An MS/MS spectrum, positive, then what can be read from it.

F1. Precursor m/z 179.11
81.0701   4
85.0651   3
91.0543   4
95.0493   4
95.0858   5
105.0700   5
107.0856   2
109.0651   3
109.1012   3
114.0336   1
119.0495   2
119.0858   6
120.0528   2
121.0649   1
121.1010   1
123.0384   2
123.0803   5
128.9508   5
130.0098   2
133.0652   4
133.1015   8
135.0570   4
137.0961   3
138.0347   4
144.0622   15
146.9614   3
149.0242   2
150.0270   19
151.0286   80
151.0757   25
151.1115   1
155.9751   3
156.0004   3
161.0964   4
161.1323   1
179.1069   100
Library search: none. No formula scored well. It comes off at 9.1 min.

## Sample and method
Organism listed for the study: Pseudonitzschia
Mass spectrometer: Q-Exactive
Extract: unfiltered
Setting: coastal seawater site
Material: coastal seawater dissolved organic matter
Project: Pseudonitzschia Metabolomes
MassIVE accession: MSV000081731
